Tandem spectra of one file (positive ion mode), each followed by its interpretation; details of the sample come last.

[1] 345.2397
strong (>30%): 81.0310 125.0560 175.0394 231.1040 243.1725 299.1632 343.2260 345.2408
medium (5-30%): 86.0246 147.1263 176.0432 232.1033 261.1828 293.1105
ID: The ion is C20H34NaO3+. A better scan would help confirm this. Elutes at 8.1 min.

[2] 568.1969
strong (>30%): 324.1241 [C19H18NO4+] 566.1837 568.1945 [C33H30NO8+ (precursor)]
medium (5-30%): 203.0726 258.0775 [C14H12NO4+] 284.0559 [C15H10NO5+] 286.0738 294.0768 [C17H12NO4+] 323.0851 325.1265 337.1047 338.1005 [C16H18O8+•] 339.1071 [C16H19O8+] 549.3188
ID: [M+H]+ of C33H29NO8; best candidate, uncertain: Cn1c2c(OC3c4c(ccc5ccc(=O)oc45)OC(C)(C)C3O)cccc2c(=O)c2c(O)cc3c(c21)C=CC(C)(C)O3. Class: Quinolines and derivatives. A better scan would help confirm this. Elutes at 7.7 min.
Candidates for C33H29NO8 [M+H]+, with the chance of each: Cn1c2c(OC3c4c(ccc5ccc(=O)oc45)OC(C)(C)C3O)cccc2c(=O)c2c(O)cc3c(c21)C=CC(C)(C)O3: 0.54 | something else: 0.46

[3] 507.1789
strong (>30%): 507.1785 [C30H28NaO6+ (precursor)]
medium (5-30%): 265.0848 [C15H14NaO3+]
weak (<5%): 266.0870 266.1557 271.0819 436.1885 487.2008 504.1728 504.6706
ID: Ion formula probably C30H28NaO6+. A better scan would help confirm this. Elutes at 7.7 min.

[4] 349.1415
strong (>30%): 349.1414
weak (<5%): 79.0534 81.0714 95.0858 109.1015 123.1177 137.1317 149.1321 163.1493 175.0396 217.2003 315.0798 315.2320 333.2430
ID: The ion is C20H22NaO4+. Another ion of the same compound would help confirm this. Elutes at 8.1 min.

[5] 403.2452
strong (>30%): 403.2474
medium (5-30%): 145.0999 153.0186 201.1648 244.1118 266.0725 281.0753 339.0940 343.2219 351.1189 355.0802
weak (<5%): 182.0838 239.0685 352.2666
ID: Ion formula probably C22H36NaO5+. A better scan would help confirm this. Elutes at 7.7 min.

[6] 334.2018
strong (>30%): 131.0520 169.1220 [C10H17O2+] 186.0951 232.1329 [C14H18NO2+]
medium (5-30%): 85.0646 [C5H9O+] 149.0600 [C9H9O2+] 159.0785 160.0930 171.0798 [C12H11O+] 173.0995 174.1077 190.0887 201.1166 282.0889
ID: Likely formula C19H27NO4 ([M+H]+, ion C19H28NO4+). A better scan would help confirm this. Elutes at 7.9 min.

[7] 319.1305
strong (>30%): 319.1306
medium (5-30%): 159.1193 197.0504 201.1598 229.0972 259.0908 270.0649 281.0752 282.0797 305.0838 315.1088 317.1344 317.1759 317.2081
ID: Ion formula probably C19H20NaO3+. Another ion of the same compound would help confirm this. Elutes at 7.9 min.

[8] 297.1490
strong (>30%): 241.0860 [C15H13O3+] 297.1499 [C19H21O3+ (precursor)]
medium (5-30%): 195.0841 199.0772 213.0550 [C13H9O3+] 223.0792 242.0887
weak (<5%): 155.0882 198.0679 224.0798 229.0862 [C14H13O3+] 241.0487 284.1149 285.0841
ID: The ion is C19H21O3+. A better scan would help confirm this. Elutes at 7.8 min.

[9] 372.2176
strong (>30%): 327.1595 [C20H23O4+]
medium (5-30%): 239.0707 271.0977 [C16H15O4+] 285.1120 [C17H17O4+] 297.1138 328.1629
weak (<5%): 259.0957 329.1645
ID: Ion formula probably C22H30NO4+. Elutes at 8.0 min.

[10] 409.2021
strong (>30%): 153.0195 353.1396 [C21H21O5+] 409.2031 [C25H29O5+ (precursor)]
medium (5-30%): 159.0443 [C10H7O2+] 201.1285 [C14H17O+] 215.1080 [C14H15O2+] 255.0652 [C15H11O4+] 267.0679 279.0649 [C17H11O4+] 285.0734 335.1285 [C21H19O4+] 341.1490 354.1429 391.1192
ID: Tentatively 6,8-Diprenylnaringenin, CC(C)=CCc1c(O)c(CC=C(C)C)c2c(c1O)C(=O)CC(c1ccc(O)cc1)O2 or a related isomer (C25H28O5, [M+H]+). A better scan would help confirm this. Elutes at 7.7 min.
Candidates for C25H28O5 [M+H]+, with the chance of each: 6,8-Diprenylnaringenin, CC(C)=CCc1c(O)c(CC=C(C)C)c2c(c1O)C(=O)CC(c1ccc(O)cc1)O2: 0.08 | CC(C)=CCc1c(O)c(CC=C(C)C)c2c(c1O)C(=O)CC(c1cccc(O)c1)O2 (in silico): 0.04 | CC(C)=CCc1c(O)c(CC=C(C)C)c2c(c1O)C(=O)C(c1ccc(O)cc1)CO2: 0.04 | something else: 0.84

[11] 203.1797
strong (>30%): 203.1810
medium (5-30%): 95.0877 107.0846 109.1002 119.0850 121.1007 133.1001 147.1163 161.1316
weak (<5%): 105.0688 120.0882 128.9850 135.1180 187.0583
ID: The ion is C15H23+. Elutes at 8.1 min.

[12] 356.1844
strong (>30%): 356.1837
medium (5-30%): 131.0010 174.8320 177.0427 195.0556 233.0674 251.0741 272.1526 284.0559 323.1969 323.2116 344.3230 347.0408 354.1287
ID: Ion formula probably C19H27NNaO4+. Another ion of the same compound would help confirm this. Elutes at 7.9 min.

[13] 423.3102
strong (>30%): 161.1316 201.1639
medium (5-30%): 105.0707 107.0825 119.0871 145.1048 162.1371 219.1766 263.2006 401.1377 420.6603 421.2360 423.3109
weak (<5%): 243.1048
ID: Ion formula probably C25H43O5+. A better scan would help confirm this. Elutes at 7.9 min.

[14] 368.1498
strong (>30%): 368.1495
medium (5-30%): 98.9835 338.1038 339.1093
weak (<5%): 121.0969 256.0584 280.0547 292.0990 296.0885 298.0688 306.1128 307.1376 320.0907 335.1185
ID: Likely formula C21H21NO5 ([M+H]+, ion C21H22NO5+). Elutes at 7.8 min.

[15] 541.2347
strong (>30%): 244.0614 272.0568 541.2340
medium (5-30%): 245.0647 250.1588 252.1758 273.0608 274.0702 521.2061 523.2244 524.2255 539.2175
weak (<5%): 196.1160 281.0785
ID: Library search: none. Tentative formulas, best first: C24H37N4O8S+ 0.26. Neutral losses: H2O to 523.2244. Elutes at 7.9 min.

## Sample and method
Sample origin: Citrus sinensis
MS platform: maXis 4G
Preparation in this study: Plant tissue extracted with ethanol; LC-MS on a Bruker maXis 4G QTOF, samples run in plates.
Sample: genotype: rootstock: Sour Orange; health: Sick; strain: Parson Brown; hlb disease rating: 4; material: Roots
Data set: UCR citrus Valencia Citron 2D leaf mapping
